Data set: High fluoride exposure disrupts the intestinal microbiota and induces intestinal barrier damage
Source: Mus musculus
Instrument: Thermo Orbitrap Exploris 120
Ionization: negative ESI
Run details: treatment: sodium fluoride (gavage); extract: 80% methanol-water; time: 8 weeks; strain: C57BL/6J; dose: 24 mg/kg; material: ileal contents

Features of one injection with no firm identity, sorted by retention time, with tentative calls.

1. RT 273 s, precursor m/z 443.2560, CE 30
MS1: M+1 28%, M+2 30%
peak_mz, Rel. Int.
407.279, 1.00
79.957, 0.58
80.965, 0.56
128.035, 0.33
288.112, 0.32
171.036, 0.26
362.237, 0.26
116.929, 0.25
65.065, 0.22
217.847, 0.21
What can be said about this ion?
Tentatively cholic acid, CC(CCC(=O)O)C1CCC2C3C(O)CC4CC(O)CCC4(C)C3CC(O)C12C (C24H40O5, [M+Cl]-).

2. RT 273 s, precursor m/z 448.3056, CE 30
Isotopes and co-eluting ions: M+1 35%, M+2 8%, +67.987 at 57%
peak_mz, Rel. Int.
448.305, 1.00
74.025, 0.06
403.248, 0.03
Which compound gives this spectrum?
Ion formula probably C26H42NO5-. Another ion of the same compound would help confirm this. Estimated probability 0.85.
Peak formulas, by exact mass: 448.305: precursor; 403.248: C24H35O5-; 74.025: C2H4NO2-

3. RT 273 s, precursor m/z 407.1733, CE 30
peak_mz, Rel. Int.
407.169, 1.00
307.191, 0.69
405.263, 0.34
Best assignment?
Likely formula C18H32O8S ([M-H]-, ion C18H31O8S-). A better scan would help confirm this. Estimated probability 0.81. The spectrum may be mixed.
Peak formulas, by exact mass: 407.169: precursor; 307.191: C18H27O4-

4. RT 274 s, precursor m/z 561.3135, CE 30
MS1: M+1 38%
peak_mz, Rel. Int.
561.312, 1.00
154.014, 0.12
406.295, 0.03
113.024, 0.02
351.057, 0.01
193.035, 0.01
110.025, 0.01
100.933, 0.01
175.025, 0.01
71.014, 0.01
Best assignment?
Small ions: 154.014 C6H4NO4-, 113.024 C5H5O3-, 110.025 C5H4NO2-.

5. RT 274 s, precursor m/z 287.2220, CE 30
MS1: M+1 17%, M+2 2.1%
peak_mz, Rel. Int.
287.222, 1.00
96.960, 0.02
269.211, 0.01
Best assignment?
Composition C16H31O4-; not identified further.

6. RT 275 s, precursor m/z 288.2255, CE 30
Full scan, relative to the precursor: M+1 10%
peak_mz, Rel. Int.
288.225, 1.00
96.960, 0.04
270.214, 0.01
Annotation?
Composition C16H31O4-; not identified further. What was isolated is the M+1 isotope of that ion.

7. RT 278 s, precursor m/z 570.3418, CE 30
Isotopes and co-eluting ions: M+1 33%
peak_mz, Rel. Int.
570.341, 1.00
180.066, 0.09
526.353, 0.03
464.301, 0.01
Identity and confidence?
Likely Tyr-CA, CC(CCC(=O)NC(Cc1ccc(O)cc1)C(=O)O)C1CCC2C3C(O)CC4CC(O)CCC4(C)C3CC(O)C12C or a close isomer (C33H49NO7, [M-H]-). Class: Steroids and steroid derivatives. Estimated probability 0.88.
Structure candidates for C33H49NO7 [M-H]-, most likely first: Tyr-CA, CC(CCC(=O)NC(Cc1ccc(O)cc1)C(=O)O)C1CCC2C3C(O)CC4CC(O)CCC4(C)C3CC(O)C12C (0.10); Tyr-aMCA, CC(CCC(=O)NC(Cc1ccc(O)cc1)C(=O)O)C1CCC2C3C(O)C(O)C4CC(O)CCC4(C)C3CCC12C (in silico) (0.05); CC(CCC(=O)NC(Cc1ccc(O)cc1)C(=O)O)C1C(O)CC2C3C(O)CC4CC(O)CCC4(C)C3CCC21C (in silico) (0.03); something else (0.82)
Peak formulas, by exact mass: 570.341: precursor; 526.353: C32H48NO5-; 464.301: C26H42NO6-; 180.066: C9H10NO3-

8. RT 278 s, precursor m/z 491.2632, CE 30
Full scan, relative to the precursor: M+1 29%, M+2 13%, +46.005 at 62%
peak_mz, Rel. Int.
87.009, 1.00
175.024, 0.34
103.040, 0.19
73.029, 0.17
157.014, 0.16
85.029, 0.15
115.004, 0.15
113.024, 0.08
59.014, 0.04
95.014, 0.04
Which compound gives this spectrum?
Tentative formulas, best first: C27H39O8- (score 0.72, explains 87%). If right, neutral C27H40O8, [M-H]-. If C27H39O8-: peaks explained: 175.024 C6H7O6-, 157.014 C6H5O5-, 115.004 C4H3O4-, 113.024 C5H5O3-, 103.040 C4H7O3-, 87.009 C3H3O3-, 85.029 C4H5O2-, 73.029 C3H5O2-, 59.014 C2H3O2-.
